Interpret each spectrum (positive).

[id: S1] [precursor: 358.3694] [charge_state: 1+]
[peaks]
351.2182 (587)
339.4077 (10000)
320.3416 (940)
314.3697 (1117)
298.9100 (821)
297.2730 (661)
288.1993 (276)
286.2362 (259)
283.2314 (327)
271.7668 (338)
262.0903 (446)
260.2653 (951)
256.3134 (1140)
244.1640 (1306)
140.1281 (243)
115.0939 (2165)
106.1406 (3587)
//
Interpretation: Ion formula probably C22H48NO2+. Much of the strong signal is not assigned to this ion. Retention time: 28.1 min.

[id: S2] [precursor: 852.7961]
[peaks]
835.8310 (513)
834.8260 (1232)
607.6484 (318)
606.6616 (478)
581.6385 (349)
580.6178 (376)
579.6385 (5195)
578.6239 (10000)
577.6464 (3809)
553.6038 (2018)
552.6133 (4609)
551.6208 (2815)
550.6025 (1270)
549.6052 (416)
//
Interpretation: Ion formula probably C53H104NO6+. The selected precursor is its M+2 isotope peak. Retention time: 28.3 min.

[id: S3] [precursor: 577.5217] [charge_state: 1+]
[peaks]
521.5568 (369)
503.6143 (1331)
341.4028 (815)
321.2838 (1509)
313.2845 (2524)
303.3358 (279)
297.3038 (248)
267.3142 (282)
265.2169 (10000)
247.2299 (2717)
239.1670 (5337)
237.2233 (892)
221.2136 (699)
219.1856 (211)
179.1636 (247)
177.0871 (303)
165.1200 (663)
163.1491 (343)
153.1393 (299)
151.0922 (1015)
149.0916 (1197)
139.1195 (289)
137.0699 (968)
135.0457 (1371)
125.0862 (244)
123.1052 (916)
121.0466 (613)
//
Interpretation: Fragment formulas: 265.2169 C17H29O2+, 237.2233 C16H29O+, 135.0457 C8H7O2+. Ion formula probably C37H69O4+. Retention time: 28.3 min.

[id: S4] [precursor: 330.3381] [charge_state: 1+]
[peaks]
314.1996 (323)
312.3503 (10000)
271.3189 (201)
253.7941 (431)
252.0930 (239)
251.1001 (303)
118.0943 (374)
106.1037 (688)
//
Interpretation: Ion formula probably C20H44NO2+. Much of the strong signal is not assigned to this ion. Retention time: 28.3 min.

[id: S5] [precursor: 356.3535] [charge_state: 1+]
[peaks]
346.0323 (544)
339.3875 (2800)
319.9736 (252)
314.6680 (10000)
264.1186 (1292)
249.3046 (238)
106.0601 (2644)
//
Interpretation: Ion formula probably C22H46NO2+. Much of the strong signal is not assigned to this ion. Retention time: 28.4 min.

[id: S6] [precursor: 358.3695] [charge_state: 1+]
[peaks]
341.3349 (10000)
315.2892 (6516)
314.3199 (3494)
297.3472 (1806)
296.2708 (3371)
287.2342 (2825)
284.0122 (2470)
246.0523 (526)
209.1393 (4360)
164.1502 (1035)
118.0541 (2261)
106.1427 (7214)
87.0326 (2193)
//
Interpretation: The ion is C22H48NO2+. Retention time: 28.3 min.

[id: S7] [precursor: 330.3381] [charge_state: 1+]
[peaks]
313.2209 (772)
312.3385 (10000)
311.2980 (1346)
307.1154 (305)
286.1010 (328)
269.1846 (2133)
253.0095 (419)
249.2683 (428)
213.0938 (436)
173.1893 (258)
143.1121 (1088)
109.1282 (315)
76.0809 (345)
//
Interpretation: Ion formula probably C20H44NO2+. Much of the strong signal is not assigned to this ion. Retention time: 28.1 min.

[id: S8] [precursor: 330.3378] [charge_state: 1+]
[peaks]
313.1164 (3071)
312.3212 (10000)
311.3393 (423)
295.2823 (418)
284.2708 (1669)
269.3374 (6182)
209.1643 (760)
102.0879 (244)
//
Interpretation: Ion formula probably C20H44NO2+. Much of the strong signal is not assigned to this ion. Retention time: 28.4 min.

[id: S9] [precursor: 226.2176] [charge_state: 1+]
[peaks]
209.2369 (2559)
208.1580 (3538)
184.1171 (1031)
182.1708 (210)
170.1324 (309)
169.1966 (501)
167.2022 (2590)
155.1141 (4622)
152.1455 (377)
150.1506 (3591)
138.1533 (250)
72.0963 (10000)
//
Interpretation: Ion formula probably C14H28NO+. This scan alone may not settle the call. Much of the strong signal is not assigned to this ion. Retention time: 28.4 min.

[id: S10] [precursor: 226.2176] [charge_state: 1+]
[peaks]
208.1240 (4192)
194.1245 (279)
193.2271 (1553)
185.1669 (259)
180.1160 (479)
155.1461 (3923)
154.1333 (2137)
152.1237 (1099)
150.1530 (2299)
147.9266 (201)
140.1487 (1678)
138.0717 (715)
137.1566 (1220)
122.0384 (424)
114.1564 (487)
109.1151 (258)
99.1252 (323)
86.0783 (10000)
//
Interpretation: The ion is C14H28NO+. This scan alone may not settle the call. Much of the strong signal is not assigned to this ion. Retention time: 28.1 min.

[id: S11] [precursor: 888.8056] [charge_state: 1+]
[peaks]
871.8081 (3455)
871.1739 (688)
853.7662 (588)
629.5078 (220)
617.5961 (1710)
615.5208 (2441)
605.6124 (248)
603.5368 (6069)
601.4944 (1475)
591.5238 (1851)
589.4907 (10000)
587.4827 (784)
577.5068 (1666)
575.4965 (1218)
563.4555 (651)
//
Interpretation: Fragment formulas: 853.7662 C56H101O5+, 603.5368 C39H71O4+. The ion is C56H106NO6+. Retention time: 28.1 min.

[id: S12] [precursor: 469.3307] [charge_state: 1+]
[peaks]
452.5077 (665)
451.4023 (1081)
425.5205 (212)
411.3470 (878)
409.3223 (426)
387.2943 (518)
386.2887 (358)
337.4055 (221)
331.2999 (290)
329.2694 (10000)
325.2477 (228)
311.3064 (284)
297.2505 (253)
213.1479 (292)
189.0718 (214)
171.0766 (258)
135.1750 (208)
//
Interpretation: Ion C28H46NaO4+, likely [M+Na]+ of C28H46O4; structure open. This scan alone may not settle the call. Retention time: 28.0 min.

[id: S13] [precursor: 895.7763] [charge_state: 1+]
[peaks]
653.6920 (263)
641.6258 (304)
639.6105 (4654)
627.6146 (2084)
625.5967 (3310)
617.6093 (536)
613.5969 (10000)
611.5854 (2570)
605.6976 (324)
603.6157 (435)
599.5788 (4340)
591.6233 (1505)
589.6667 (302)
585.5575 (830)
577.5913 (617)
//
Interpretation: The ion is C56H104NaO6+. This scan alone may not settle the call. Retention time: 28.5 min.

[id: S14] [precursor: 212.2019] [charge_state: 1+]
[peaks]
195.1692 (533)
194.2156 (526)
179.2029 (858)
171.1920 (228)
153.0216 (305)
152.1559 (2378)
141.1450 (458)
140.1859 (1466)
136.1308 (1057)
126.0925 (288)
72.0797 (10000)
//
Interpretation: Ion formula probably C13H26NO+. Retention time: 28.1 min.

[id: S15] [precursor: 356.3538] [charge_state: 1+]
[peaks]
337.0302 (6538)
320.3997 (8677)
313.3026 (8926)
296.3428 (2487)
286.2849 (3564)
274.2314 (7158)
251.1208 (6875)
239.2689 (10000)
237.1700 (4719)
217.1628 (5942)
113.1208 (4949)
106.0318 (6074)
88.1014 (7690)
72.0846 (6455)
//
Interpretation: The ion is C22H46NO2+. Much of the strong signal is not assigned to this ion. Retention time: 28.1 min.

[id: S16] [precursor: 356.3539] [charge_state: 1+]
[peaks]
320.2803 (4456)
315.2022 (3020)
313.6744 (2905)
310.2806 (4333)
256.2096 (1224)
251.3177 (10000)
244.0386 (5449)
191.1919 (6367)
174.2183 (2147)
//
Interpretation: The ion is C22H46NO2+. Much of the strong signal is not assigned to this ion. Retention time: 28.2 min.

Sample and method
Source: Homo sapiens
Acquired on: LTQ Orbitrap Velos
Preparation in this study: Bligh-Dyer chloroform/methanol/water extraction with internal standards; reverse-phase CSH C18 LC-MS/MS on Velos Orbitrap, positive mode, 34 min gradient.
Material: cells
Time: 48 h
Strain: HEK293T
Title: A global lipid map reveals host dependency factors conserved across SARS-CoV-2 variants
